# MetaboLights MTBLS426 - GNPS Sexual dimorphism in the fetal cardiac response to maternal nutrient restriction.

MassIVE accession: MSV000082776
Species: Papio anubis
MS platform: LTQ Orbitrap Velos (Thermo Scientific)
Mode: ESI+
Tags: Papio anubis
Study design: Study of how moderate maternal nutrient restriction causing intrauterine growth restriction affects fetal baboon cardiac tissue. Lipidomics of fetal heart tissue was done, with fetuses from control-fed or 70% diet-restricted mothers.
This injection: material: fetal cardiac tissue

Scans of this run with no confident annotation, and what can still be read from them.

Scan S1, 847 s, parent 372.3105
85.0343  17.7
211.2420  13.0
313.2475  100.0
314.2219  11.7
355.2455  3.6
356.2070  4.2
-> Ion formula probably C21H42NO4+. A better scan would help confirm this. Some main peaks are unassigned, so the spectrum may be mixed.

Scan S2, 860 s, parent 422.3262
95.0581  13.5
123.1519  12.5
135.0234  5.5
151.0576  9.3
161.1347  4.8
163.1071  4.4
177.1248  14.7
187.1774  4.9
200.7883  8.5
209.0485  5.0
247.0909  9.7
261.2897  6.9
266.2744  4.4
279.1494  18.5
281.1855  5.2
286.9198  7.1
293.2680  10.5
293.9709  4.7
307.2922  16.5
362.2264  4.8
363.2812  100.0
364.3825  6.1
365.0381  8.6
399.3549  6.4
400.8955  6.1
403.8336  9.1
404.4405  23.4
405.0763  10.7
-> Composition C25H44NO4+; not identified further. A better scan would help confirm this. Some main peaks are unassigned, so the spectrum may be mixed.

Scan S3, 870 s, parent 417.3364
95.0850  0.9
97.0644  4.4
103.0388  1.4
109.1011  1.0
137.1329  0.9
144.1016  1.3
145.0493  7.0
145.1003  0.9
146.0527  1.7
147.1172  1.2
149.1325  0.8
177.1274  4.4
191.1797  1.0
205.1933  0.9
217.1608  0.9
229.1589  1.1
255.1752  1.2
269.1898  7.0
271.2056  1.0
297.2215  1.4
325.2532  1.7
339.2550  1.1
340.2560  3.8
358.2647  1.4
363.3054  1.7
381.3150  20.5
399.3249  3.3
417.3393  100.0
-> Mass differences fit H2O to 399.3249, 2 H2O to 381.3150. Small ions: 147.1172 C11H15+, 103.0388 C4H7O3+. Formula: undetermined. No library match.

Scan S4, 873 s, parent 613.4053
159.0818  3.1
166.0597  3.8
198.1110  12.5
216.0667  25.6 <C12H10NO3+>
298.1749  82.2
316.2532  5.2
342.2167  5.5
343.2164  5.8
399.3276  58.4 <C27H43O2+>
406.4365  3.4
416.2867  29.5
481.4017  100.0 <C28H53N2O4+ (loss of C4H4O5)>
538.4302  24.2
547.1172  15.5
-> Likely formula C32H56N2O9 ([M+H]+, ion C32H57N2O9+). A better scan would help confirm this. Confidence 0.72.

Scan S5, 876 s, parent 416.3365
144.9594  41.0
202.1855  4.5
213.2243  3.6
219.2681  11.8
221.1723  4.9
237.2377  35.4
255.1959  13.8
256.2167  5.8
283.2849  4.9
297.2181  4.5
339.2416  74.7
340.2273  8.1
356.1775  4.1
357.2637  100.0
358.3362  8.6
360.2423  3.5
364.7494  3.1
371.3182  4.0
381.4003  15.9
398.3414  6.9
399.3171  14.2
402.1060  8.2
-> Ion formula probably C23H46NO5+. Some main peaks are unassigned, so the spectrum may be mixed.

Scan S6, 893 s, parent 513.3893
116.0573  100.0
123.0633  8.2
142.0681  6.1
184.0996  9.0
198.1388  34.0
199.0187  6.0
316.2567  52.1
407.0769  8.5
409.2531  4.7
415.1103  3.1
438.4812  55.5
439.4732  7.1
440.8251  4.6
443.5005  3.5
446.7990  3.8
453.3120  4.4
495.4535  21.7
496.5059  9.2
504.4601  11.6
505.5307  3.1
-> Composition C28H53N2O6+; not identified further. A better scan would help confirm this.

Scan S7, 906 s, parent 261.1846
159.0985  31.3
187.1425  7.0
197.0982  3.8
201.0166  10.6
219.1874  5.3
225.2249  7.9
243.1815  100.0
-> Composition C17H25O2+; not identified further. A better scan would help confirm this. Some main peaks are unassigned, so the spectrum may be mixed.

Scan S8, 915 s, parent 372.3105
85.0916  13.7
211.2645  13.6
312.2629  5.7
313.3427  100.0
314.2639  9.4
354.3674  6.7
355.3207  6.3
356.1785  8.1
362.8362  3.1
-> Ion formula probably C21H42NO4+. Some main peaks are unassigned, so the spectrum may be mixed.

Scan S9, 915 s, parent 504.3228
319.1089  6.2 <C17H20O4P+ (loss of C12H27N)>
334.7270  3.2
375.1719  100.0 <C21H28O4P+ (loss of C8H19N)>
431.2341  64.3 <C25H36O4P+ (loss of C4H11N)>
487.2971  16.8 <C29H44O4P+ (loss of NH3)>
-> Ion formula probably C29H47NO4P+. Confidence 0.59.
Ranked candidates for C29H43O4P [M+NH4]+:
CC(C)(C)c1cc2c(c(C(C)(C)C)c1)OP(=O)(O)Oc1c(cc(C(C)(C)C)cc1C(C)(C)C)C2: 0.29
something else: 0.71

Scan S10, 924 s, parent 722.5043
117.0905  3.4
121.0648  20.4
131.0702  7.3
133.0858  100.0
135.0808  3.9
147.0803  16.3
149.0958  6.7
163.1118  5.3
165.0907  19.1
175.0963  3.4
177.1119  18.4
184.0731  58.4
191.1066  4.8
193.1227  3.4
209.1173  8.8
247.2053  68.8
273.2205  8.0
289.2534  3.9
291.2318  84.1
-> Candidate ion formulas, none certain: C37H72NO12+ 0.10. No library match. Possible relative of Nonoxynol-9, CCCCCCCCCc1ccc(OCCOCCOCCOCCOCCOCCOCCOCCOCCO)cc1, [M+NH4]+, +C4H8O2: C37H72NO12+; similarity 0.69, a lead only.

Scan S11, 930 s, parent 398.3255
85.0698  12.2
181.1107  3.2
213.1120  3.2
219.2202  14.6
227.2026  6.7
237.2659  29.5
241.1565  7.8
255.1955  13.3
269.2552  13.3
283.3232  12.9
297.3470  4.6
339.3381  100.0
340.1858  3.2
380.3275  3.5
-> Composition C23H44NO4+; not identified further. A better scan would help confirm this. Some main peaks are unassigned, so the spectrum may be mixed.

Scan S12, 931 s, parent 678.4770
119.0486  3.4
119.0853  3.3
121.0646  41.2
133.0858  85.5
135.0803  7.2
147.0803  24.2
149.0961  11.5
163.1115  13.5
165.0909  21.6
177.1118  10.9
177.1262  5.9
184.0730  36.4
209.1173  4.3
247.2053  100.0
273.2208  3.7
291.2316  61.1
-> Candidate ion formulas, none certain: C35H68NO11+ 0.13. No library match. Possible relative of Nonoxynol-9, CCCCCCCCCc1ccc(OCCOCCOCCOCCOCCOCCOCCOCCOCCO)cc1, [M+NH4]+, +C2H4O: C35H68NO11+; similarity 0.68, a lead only.

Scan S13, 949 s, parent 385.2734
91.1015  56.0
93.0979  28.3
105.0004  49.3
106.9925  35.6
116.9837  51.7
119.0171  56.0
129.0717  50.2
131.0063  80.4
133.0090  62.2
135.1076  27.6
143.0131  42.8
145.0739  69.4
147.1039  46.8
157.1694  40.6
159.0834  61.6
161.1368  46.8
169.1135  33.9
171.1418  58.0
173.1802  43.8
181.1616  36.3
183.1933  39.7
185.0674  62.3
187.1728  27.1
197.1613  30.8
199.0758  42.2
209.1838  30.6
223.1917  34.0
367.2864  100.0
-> Composition C25H37O3+; not identified further. A better scan would help confirm this. Some main peaks are unassigned, so the spectrum may be mixed.

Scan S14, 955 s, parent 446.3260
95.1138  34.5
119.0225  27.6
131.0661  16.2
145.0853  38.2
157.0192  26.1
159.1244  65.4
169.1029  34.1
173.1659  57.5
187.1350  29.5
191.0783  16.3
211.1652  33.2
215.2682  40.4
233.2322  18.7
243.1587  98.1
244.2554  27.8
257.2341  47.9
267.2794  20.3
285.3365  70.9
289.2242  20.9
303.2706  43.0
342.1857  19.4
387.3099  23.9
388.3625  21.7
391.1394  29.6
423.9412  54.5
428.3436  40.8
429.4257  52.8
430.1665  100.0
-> Ion formula probably C27H44NO4+.

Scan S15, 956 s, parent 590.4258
104.1067  4.6
121.0646  27.2 <C8H9O+>
131.0703  4.9 <C6H11O3+>
133.0858  100.0
147.0803  13.5 <C10H11O+>
149.0958  4.5 <C10H13O+>
163.1118  3.1
165.0908  32.6 <C10H13O2+>
177.1121  25.7
184.0736  3.6
184.1332  3.2
191.1066  4.3 <C12H15O2+>
193.1225  3.8
209.1172  13.6 <C12H17O3+>
211.1324  3.1
221.1392  3.5
247.2054  59.7 <C17H27O+>
273.2216  7.0 <C19H29O+>
291.2317  91.7 <C19H31O2+>
335.2577  4.8
447.2577  5.7 <C22H39O9+ (loss of C9H21N)>
531.2479  10.0
-> [M+NH4]+ of C31H56O9; a weak lead is CCCCCCCCCc1ccc(OCCOCCOCCOCCOCCOCCOCCOCCO)cc1 or something close to it. Likely class: Phenol ethers. Confidence 0.52.
Ranked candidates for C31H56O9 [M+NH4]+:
CCCCCCCCCc1ccc(OCCOCCOCCOCCOCCOCCOCCOCCO)cc1: 0.40
CCCCCCC(C)(C)c1ccc(OCCOCCOCCOCCOCCOCCOCCOCCO)cc1: 0.08
CCCCC(CCCC)c1ccc(OCCOCCOCCOCCOCCOCCOCCOCCO)cc1: 0.04
CCC(C)CCC(CC)c1ccc(OCCOCCOCCOCCOCCOCCOCCOCCO)cc1: 0.04
something else: 0.44

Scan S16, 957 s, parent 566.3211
104.1068  5.0 <C5H14NO+>
146.9817  63.6 <C2H5NaO4P+>
184.0734  5.1
361.2735  17.2 <C23H37O3+>
383.2553  28.7
507.2479  100.0 <C25H41NaO7P+ (loss of C3H9N)>
510.2823  18.3
548.2279  3.5
566.3173  24.7 <C28H50NNaO7P+ precursor>
-> Likely formula C28H50NO7P ([M+Na]+, ion C28H50NNaO7P+). Likely class: Glycerophospholipids. Confidence 0.91.

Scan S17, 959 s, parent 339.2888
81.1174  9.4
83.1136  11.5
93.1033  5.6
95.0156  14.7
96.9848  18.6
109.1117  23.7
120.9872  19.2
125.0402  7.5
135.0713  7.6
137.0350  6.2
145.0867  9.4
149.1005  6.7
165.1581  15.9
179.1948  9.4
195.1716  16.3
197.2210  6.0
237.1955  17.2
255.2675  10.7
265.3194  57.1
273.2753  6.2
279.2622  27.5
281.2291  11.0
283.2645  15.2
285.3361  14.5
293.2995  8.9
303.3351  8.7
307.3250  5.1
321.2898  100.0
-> Ion formula probably C21H39O3+. A better scan would help confirm this. Some main peaks are unassigned, so the spectrum may be mixed.

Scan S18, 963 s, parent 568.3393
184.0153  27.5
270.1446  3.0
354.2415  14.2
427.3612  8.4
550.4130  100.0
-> Ion formula probably C30H51NO7P+. Some main peaks are unassigned, so the spectrum may be mixed.

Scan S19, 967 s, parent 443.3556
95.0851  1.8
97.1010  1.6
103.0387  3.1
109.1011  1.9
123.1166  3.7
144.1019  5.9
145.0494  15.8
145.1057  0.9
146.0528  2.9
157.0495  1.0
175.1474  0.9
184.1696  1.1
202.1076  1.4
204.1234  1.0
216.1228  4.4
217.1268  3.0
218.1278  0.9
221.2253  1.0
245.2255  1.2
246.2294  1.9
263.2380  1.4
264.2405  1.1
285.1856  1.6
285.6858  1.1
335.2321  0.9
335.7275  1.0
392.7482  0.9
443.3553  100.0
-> Small ions: 123.1166 C9H15+, 109.1011 C8H13+, 103.0387 C4H7O3+, 97.1010 C7H13+, 95.0851 C7H11+. Formula: undetermined. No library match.
